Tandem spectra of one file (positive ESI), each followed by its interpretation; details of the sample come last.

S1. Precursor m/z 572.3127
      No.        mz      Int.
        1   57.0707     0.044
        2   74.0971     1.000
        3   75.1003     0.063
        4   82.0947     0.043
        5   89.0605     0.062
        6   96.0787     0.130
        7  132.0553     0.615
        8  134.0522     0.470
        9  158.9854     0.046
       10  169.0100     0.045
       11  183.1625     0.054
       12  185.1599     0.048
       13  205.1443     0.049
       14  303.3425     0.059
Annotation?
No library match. Formula: undetermined. Fragments with one fitting formula: 89.0605 C4H9O2+, 74.0971 C4H12N+. Observed at 674 s.

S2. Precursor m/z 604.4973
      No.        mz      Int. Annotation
        1   57.0706     0.332   C4H9+
        2   69.0707     0.061   C5H9+
        3   71.0864     0.215  C5H11+
        4   73.0292     0.203 C3H5O2+
        5   74.0971     1.000
        6   85.1018     0.078  C6H13+
        7  105.0009     0.899 C3H5O2S+
        8  123.0118     0.052 C3H7O3S+
        9  159.2008     0.046
       10  218.9305     0.116
       11  218.9551     0.089
       12  324.8675     0.053
       13  400.3606     0.053
       14  401.0874     0.047
       15  462.4378     0.049
       16  463.8283     0.042
       17  485.5402     0.049
       18  581.8837     0.049
Identity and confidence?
Ion formula probably C34H70NO5S+. Observed at 676 s.

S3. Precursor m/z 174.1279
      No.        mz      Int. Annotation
        1   73.0290     0.095
        2   84.0813     0.012 C5H10N+ (C7H6 lost)
        3  102.0917     0.108
        4  106.0656     0.013 C7H8N+ (C5H8 lost)
        5  118.0654     0.065 C8H8N+ (C4H8 lost)
        6  128.1176     0.011
        7  131.0732     0.018
        8  132.0809     0.227 C9H10N+ (C3H6 lost)
        9  144.0808     0.030 C10H10N+ (C2H6 lost)
       10  145.0887     0.063 C10H11N+•
       11  146.0962     0.033 C10H12N+ (C2H4 lost)
       12  157.1007     0.015
       13  158.0963     0.026 C11H12N+ (CH4 lost)
       14  159.1042     0.060 C11H13N+•
       15  174.1278     1.000 C12H16N+ (precursor)
Identity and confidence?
Likely 2,2,4-Trimethyl-1,2-dihydroquinoline, CC1=CC(C)(C)Nc2ccccc21 (C12H15N, [M+H]+). Likely class: Quinolines and derivatives. Observed at 689 s.
Structure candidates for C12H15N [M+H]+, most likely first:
2,2,4-Trimethyl-1,2-dihydroquinoline, CC1=CC(C)(C)Nc2ccccc21, p=0.76
none of these, p=0.24

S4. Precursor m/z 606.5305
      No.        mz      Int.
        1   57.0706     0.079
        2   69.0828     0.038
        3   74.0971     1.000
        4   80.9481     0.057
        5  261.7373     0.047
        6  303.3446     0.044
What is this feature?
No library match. Tentative formulas, best first: C34H72NO7+ (60% of fragment height). Fragments with one fitting formula: 74.0971 C4H12N+, 57.0706 C4H9+. Observed at 684 s.

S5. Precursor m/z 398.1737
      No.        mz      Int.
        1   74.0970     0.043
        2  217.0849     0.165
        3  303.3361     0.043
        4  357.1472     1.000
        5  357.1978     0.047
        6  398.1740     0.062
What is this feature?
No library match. Tentative formulas, best first: C24H25NNaO3+ (73% of fragment height). Observed at 686 s.

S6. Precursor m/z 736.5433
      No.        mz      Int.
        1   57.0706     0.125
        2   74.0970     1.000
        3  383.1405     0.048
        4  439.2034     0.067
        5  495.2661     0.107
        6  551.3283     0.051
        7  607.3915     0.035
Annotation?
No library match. Formula: undetermined. Fragments with one fitting formula: 74.0970 C4H12N+, 57.0706 C4H9+. Observed at 702 s.

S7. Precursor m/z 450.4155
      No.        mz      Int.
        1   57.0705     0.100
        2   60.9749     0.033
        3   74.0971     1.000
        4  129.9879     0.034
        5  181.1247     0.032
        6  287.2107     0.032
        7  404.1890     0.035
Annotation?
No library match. Formula: undetermined. Fragments with one fitting formula: 74.0971 C4H12N+, 57.0705 C4H9+. Observed at 680 s.

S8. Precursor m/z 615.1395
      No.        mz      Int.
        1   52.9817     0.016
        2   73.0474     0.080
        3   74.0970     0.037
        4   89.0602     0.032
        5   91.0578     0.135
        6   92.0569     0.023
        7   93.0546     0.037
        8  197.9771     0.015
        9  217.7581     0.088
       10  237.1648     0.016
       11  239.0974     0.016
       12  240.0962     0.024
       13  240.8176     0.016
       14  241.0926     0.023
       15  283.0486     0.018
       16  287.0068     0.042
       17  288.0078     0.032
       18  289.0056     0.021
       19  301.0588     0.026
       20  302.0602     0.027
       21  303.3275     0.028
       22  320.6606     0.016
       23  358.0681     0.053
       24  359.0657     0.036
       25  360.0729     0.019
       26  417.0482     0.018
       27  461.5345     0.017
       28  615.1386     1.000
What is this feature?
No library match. Formula: undetermined. Fragments with one fitting formula: 93.0546 C3H9O3+, 89.0602 C4H9O2+, 74.0970 C4H12N+. Observed at 685 s.

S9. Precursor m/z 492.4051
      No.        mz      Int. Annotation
        1   57.0706     0.102   C4H9+
        2   71.0322     0.035
        3   74.0970     1.000
        4  159.8707     0.049
        5  223.2449     0.070
        6  357.1474     0.183
Identity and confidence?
Ion formula probably C30H54NO4+. This scan alone may not settle the call. Observed at 699 s.

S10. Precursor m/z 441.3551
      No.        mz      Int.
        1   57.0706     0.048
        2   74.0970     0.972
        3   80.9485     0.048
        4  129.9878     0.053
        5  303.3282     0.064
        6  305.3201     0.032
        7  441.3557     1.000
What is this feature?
Ion formula C24H50NaO5+; adduct and structure open. This ion alone may not settle the call. Observed at 684 s.

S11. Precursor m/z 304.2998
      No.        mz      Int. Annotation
        1   57.0706     0.045   C4H9+
        2   58.0659     0.062  C3H8N+
        3   62.9823     0.023
        4   71.0861     0.027  C5H11+
        5   80.0501     0.342  C5H6N+
        6   80.9484     0.026
        7   85.1018     0.019  C6H13+
        8   91.0548     0.213   C7H7+
        9  129.9877     0.031
       10  212.2377     0.083 C14H30N+ (C7H8 lost)
       11  304.3000     1.000 C21H38N+ (precursor)
Which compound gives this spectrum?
[M]+ of C21H38N; probably Benzododecinium, CCCCCCCCCCCC[N+](C)(C)Cc1ccccc1 or a near isomer. Observed at 683 s.
Structure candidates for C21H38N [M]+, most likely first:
Benzododecinium, CCCCCCCCCCCC[N+](C)(C)Cc1ccccc1, p=0.71
Cetylpyridinium, CCCCCCCCCCCCCCCC[n+]1ccccc1, p=0.06
none of these, p=0.23

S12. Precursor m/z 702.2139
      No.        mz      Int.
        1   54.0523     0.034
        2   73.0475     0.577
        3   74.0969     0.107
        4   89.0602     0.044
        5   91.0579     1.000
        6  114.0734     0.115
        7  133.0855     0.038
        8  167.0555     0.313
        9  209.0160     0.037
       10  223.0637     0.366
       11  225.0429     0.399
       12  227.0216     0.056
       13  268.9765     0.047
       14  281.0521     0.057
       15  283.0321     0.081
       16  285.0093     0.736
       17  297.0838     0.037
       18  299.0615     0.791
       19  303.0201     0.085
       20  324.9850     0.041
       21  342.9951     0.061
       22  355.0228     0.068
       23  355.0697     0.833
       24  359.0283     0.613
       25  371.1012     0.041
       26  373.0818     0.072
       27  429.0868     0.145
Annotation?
Likely siloxane background ion. Observed at 689 s.

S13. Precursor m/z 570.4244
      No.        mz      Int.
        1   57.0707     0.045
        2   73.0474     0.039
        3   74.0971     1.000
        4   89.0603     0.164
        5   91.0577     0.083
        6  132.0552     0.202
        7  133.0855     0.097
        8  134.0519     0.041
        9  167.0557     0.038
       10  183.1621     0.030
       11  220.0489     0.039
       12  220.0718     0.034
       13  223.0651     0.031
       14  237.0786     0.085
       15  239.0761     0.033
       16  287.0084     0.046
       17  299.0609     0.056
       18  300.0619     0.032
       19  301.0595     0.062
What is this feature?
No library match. Formula: undetermined. Fragments with one fitting formula: 89.0603 C4H9O2+, 74.0971 C4H12N+. Observed at 678 s.

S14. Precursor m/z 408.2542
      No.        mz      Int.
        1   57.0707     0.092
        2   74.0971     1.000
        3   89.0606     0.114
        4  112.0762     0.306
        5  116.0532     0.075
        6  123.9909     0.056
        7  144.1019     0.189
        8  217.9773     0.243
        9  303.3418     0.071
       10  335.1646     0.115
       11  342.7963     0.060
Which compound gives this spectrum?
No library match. Tentative formulas, best first: C26H34NO3+ (52% of fragment height). Top candidate: [M+H]+ of C26H33NO3. Assuming C26H34NO3+: fragments: 335.1646 C22H23O3+, 144.1019 C7H14NO2+, 112.0762 C6H10NO+, 74.0971 C4H12N+, 57.0707 C4H9+. Observed at 670 s.

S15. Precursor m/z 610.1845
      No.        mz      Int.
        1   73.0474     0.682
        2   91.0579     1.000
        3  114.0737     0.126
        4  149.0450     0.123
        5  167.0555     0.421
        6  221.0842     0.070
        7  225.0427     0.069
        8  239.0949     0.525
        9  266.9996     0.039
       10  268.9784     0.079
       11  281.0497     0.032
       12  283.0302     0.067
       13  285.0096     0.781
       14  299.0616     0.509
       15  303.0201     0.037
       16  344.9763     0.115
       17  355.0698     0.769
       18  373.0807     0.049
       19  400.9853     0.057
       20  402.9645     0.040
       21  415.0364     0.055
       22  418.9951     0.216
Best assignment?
Likely siloxane background ion. Observed at 681 s.

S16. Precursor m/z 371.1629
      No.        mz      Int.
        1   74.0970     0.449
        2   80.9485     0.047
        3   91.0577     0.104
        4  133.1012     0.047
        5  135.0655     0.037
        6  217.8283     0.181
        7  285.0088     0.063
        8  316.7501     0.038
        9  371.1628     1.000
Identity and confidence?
Likely siloxane background ion. This scan alone may not settle the call. Observed at 680 s.

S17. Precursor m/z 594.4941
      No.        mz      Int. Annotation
        1   55.0550     0.128   C4H7+
        2   57.0706     0.133   C4H9+
        3   67.0550     0.043   C5H7+
        4   69.0706     0.277   C5H9+
        5   71.0860     0.060  C5H11+
        6   73.0473     0.049
        7   74.0970     0.122
        8   80.9483     0.043
        9   81.0707     0.099   C6H9+
       10   83.0859     0.197  C6H11+
       11   85.1015     0.060  C6H13+
       12   89.0602     1.000
       13   91.0579     0.111
       14   95.0861     0.112  C7H11+
       15   97.1016     0.187  C7H13+
       16  105.0725     0.044
       17  109.1016     0.057  C8H13+
       18  111.1172     0.112  C8H15+
       19  123.1166     0.044  C9H15+
       20  133.0861     0.435
       21  157.7994     0.038
       22  177.1119     0.109
       23  217.9531     0.182
       24  220.0632     0.049
       25  286.0083     0.045
       26  303.3333     0.057
       27  426.2337     0.046
       28  429.8284     0.043
What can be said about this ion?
Tentatively CCCCCCCCC=CCCCCCCCCOCCOCCOCCOCCOCCOCCOCCO or a related isomer (C32H64O8, [M+NH4]+). Likely class: Organooxygen compounds. Observed at 683 s.
Structure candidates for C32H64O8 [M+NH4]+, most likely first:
CCCCCCCCC=CCCCCCCCCOCCOCCOCCOCCOCCOCCOCCO, p=0.59
none of these, p=0.41

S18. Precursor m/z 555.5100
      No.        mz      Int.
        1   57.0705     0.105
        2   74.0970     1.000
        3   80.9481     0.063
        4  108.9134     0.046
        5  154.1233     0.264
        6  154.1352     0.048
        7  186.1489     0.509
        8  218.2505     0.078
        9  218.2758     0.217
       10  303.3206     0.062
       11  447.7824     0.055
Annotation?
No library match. Formula: undetermined. Fragments with one fitting formula: 154.1233 C9H16NO+, 74.0970 C4H12N+, 57.0705 C4H9+. Observed at 692 s.

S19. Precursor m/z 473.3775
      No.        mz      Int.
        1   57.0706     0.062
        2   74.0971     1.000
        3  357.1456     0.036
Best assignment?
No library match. Tentative formulas, best first: C26H53N2O3S+ (66% of fragment height). Fragments with one fitting formula: 74.0971 C4H12N+, 57.0706 C4H9+. Observed at 672 s.

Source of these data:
Source given for the study: environmental samples
Acquired on: Q Exactive HF
Preparation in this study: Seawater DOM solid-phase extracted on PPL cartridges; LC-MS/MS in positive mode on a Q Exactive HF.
Extract: PPL solid-phase extraction
Setting: incubation experiment E2
Material: seawater dissolved organic matter
Method: LC-MS/MS positive mode, Q Exactive HF
Project: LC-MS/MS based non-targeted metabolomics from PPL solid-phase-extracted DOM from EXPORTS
